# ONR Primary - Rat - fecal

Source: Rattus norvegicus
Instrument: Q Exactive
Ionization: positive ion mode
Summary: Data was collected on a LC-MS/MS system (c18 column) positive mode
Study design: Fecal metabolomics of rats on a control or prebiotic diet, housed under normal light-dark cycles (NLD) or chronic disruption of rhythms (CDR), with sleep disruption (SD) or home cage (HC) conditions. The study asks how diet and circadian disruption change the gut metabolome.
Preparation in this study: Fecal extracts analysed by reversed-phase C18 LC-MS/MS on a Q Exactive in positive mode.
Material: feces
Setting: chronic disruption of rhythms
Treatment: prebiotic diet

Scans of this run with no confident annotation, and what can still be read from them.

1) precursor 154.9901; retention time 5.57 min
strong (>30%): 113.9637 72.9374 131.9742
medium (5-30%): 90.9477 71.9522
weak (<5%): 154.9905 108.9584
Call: Likely inorganic or metal-containing ion.

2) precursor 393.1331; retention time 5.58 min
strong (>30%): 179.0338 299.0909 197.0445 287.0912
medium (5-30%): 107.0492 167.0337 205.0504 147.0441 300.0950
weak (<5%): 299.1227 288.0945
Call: Tentatively methylphelligrin A, COc1cc2c(c(O)c1Cc1ccccc1O)C(=O)CC(c1ccc(O)cc1)O2 or a related isomer (C23H20O6, [M+H]+). Likely class: Diarylheptanoids.
Ranked candidates for C23H20O6 [M+H]+: COc1cc(O)c(Cc2ccccc2O)c(O)c1C(=O)C=Cc1ccc(O)cc1 0.17 | methylphelligrin A, COc1cc2c(c(O)c1Cc1ccccc1O)C(=O)CC(c1ccc(O)cc1)O2 0.14 | Methylphelligrin B, COc1cc(O)c2c(c1Cc1ccccc1O)OC(c1ccc(O)cc1)CC2=O 0.11 | COc1cc(O)c(Cc2ccccc2O)c2c1C(=O)CC(c1ccc(O)cc1)O2 (in silico) 0.10 | something else 0.48
Fragment ions: 299.0909 C17H15O5+ | 287.0912 C16H15O5+ | 205.0504 C11H9O4+ | 197.0445 C9H9O5+ | 179.0338 C9H7O4+ | 167.0337 C8H7O4+ | 147.0441 C9H7O2+ | 107.0492 C7H7O+

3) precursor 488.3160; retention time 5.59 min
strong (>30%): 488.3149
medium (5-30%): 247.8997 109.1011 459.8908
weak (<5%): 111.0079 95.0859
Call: Composition C27H47NNaO3S+; not identified further. Likely class: Steroids and steroid derivatives. This ion alone may not settle the call.
Fragment ions: 488.3149 C27H47NNaO3S+ precursor | 111.0079 C5H3O3+ | 109.1011 C8H13+ | 95.0859 C7H11+

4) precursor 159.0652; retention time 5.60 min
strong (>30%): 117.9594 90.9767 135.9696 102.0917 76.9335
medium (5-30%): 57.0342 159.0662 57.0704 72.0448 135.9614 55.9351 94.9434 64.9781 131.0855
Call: Likely inorganic or metal-containing ion. A better scan would help confirm this.

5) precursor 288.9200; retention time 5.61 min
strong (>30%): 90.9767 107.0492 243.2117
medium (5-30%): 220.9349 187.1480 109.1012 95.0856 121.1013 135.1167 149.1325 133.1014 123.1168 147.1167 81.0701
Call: Fragments with one fitting formula: 81.0701 C6H9+.

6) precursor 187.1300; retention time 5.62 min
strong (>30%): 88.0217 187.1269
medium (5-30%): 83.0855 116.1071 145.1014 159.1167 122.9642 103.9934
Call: Fragments with one fitting formula: 116.1071 C6H14NO+.

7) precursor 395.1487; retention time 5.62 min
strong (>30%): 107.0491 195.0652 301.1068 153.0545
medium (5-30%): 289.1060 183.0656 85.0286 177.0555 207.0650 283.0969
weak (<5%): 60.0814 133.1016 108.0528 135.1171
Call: [M+H]+ of C23H22O6; best candidate, uncertain: COc1cc(O)c(Cc2ccccc2O)c(O)c1C(=O)CCc1ccc(O)cc1.
Ranked candidates for C23H22O6 [M+H]+: COc1cc(O)c(Cc2ccccc2O)c(O)c1C(=O)CCc1ccc(O)cc1 0.58 | something else 0.42
Fragment ions: 301.1068 C17H17O5+ | 289.1060 C16H17O5+ | 283.0969 C17H15O4+ | 207.0650 C11H11O4+ | 195.0652 C10H11O4+ | 183.0656 C9H11O4+ | 177.0555 C10H9O3+ | 153.0545 C8H9O3+ | 133.1016 C10H13+ | 107.0491 C7H7O+ | 85.0286 C4H5O2+

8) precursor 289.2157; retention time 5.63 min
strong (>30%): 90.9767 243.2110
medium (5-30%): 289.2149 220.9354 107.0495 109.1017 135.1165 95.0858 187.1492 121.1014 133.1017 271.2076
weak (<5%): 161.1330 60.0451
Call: Tentative composition C19H29O2+. A better scan would help confirm this. Much of the strong signal is not assigned to this ion.

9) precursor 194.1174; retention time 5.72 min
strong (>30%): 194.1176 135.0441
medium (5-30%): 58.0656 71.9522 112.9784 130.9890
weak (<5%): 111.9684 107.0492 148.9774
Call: Likely formula C11H16NO2 ([M]+, ion C11H16NO2+).
Ranked candidates for C11H16NO2 [M]+: (4-carboxyphenyl)methyl-trimethylazanium, C[N+](C)(C)Cc1ccc(C(=O)O)cc1 0.48 | (3-carboxyphenyl)methyl-trimethylazanium, C[N+](C)(C)Cc1cccc(C(=O)O)c1 0.03 | something else 0.49
Fragment ions: 194.1176 C11H16NO2+ precursor | 135.0441 C8H7O2+ | 107.0492 C7H7O+ | 58.0656 C3H8N+

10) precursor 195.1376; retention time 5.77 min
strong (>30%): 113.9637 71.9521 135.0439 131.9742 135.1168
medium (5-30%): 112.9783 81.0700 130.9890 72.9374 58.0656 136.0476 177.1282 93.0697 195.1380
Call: Likely formula C12H18O2 ([M+H]+, ion C12H19O2+). Much of the strong signal is not assigned to this ion.

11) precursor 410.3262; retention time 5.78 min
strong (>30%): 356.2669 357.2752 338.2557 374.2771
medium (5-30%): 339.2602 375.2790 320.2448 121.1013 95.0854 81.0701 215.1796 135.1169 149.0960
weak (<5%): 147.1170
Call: Composition C24H44NO4+; not identified further. Much of the strong signal is not assigned to this ion.

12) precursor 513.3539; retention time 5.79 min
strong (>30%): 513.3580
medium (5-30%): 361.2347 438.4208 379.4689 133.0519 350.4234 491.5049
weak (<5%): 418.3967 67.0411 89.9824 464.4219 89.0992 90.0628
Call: Composition C30H50NaO5+; not identified further. A better scan would help confirm this.

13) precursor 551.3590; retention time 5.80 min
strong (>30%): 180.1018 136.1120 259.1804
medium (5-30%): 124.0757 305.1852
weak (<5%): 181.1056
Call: Fragments with one fitting formula: 136.1120 C9H14N+, 124.0757 C7H10NO+. Ranked ion formulas (unconfirmed): C32H47N4O4+ 0.14.

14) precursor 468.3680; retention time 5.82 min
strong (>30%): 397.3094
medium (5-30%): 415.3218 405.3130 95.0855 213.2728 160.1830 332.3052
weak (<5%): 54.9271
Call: Likely trihydroxycholestanoic acid, CC(CCCC(C)C1CCC2C3C(O)CC4CC(O)CCC4(C)C3CC(O)C12C)C(=O)O or a close isomer (C27H46O5, [M+NH4]+).
Ranked candidates for C27H46O5 [M+NH4]+: trihydroxycholestanoic acid, CC(CCCC(C)C1CCC2C3C(O)CC4CC(O)CCC4(C)C3CC(O)C12C)C(=O)O 0.43 | CCC1C(O)C2C(CC(O)C3(C)C(C(C)CC(C)C(=O)O)CCC23)C2(C)CCC(O)CC12 0.09 | 3alpha,7alpha,24-trihydroxy-5beta-cholestan-26-oic acid, CC(CCC(O)C(C)C(=O)O)C1CCC2C3C(O)CC4CC(O)CCC4(C)C3CCC12C 0.06 | 1beta,3alpha,7alpha-trihydroxy-5beta-cholestan-26-oic acid, CC(CCCC(C)C1CCC2C3C(O)CC4CC(O)CC(O)C4(C)C3CCC12C)C(=O)O 0.05 | CCCC1C(O)C2C(CC(O)C3(C)C(C(C)CCC(=O)O)CCC23)C2(C)CCC(O)CC12 0.05 | something else 0.32
Fragment ions: 415.3218 C27H43O3+ | 397.3094 C27H41O2+ | 95.0855 C7H11+

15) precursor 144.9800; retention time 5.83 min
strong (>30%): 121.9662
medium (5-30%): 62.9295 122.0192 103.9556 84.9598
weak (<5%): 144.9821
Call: Likely inorganic or metal-containing ion.

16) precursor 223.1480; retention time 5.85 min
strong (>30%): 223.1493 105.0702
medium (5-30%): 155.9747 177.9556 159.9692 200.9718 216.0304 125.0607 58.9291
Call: Composition C17H19+; not identified further. A better scan would help confirm this.

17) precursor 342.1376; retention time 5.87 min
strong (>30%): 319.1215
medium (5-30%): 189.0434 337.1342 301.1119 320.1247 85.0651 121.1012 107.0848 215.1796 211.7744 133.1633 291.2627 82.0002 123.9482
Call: Fragments with one fitting formula: 121.1012 C9H13+, 107.0848 C8H11+, 85.0651 C5H9O+.

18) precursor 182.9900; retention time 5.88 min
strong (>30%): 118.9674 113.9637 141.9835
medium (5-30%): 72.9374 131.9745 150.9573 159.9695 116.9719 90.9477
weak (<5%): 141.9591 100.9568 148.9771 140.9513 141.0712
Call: Likely inorganic or metal-containing ion.

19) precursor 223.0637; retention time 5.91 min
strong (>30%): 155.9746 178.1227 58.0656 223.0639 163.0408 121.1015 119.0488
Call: Likely inorganic or metal-containing ion. A better scan would help confirm this.

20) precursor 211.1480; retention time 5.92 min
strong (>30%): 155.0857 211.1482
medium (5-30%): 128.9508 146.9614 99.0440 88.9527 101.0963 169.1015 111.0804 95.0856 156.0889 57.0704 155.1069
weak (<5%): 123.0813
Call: Composition C16H19+; not identified further. A better scan would help confirm this.
Fragment ions: 211.1482 C16H19+ precursor | 169.1015 C13H13+ | 155.0857 C12H11+ | 95.0856 C7H11+ | 57.0704 C4H9+

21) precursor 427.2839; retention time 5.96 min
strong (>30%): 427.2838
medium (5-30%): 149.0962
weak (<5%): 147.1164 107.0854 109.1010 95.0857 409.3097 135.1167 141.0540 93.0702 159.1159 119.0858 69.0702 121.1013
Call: Tentative composition C27H39O4+.
Fragment ions: 427.2838 C27H39O4+ precursor | 149.0962 C10H13O+ | 147.1164 C11H15+ | 141.0540 C7H9O3+ | 135.1167 C10H15+ | 121.1013 C9H13+ | 119.0858 C9H11+ | 109.1010 C8H13+ | 107.0854 C8H11+ | 95.0857 C7H11+ | 93.0702 C7H9+ | 69.0702 C5H9+

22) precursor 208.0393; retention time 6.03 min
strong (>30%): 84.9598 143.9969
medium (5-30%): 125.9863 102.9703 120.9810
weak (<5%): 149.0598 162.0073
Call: Reads as calcium adduct ion (CaC7H10N3O2+).

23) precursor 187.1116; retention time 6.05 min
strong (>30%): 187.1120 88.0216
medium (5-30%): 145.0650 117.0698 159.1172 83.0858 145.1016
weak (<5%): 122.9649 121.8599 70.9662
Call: Composition C13H15O+; not identified further.
Fragment ions: 187.1120 C13H15O+ precursor | 159.1172 C12H15+ | 145.1016 C11H13+ | 145.0650 C10H9O+ | 117.0698 C9H9+ | 83.0858 C6H11+

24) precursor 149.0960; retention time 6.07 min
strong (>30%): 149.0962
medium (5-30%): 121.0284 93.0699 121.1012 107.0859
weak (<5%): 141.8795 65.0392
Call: Composition C10H13O+; not identified further. A better scan would help confirm this.
Ranked candidates for C10H14O2 [M+H-H2O]+: Perillic acid, C=C(C)C1CC=C(C(=O)O)CC1 0.42 | something else 0.58
Fragment ions: 149.0962 C10H13O+ precursor | 121.1012 C9H13+ | 107.0859 C8H11+ | 93.0699 C7H9+ | 65.0392 C5H5+

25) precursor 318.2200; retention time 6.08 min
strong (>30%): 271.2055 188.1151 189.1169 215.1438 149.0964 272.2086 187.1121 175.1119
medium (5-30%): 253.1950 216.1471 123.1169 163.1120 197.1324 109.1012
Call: Fragments with one fitting formula: 123.1169 C9H15+, 109.1012 C8H13+.

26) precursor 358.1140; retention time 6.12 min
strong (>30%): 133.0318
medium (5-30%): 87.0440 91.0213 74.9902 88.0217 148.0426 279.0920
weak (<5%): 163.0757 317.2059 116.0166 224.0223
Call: Fragments with one fitting formula: 87.0440 C4H7O2+. Ranked ion formulas (unconfirmed): C16H24NO4S2+ 0.36.

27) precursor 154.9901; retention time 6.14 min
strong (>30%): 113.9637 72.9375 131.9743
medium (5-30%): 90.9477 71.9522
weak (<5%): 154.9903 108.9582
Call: Likely inorganic or metal-containing ion.

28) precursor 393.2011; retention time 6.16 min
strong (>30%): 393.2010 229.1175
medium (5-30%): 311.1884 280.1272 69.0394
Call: Tentative composition C20H29N2O6+. A better scan would help confirm this.
Fragment ions: 393.2010 C20H29N2O6+ precursor | 229.1175 C10H17N2O4+

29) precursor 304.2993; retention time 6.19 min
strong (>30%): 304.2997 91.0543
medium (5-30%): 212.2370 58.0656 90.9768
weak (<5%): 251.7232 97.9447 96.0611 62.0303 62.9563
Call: Likely Benzododecinium, CCCCCCCCCCCC[N+](C)(C)Cc1ccccc1 or a close isomer (C21H38N, [M]+).
Ranked candidates for C21H38N [M]+: Benzododecinium, CCCCCCCCCCCC[N+](C)(C)Cc1ccccc1 0.81 | something else 0.19
Fragment ions: 304.2997 C21H38N+ precursor | 212.2370 C14H30N+ | 91.0543 C7H7+ | 58.0656 C3H8N+
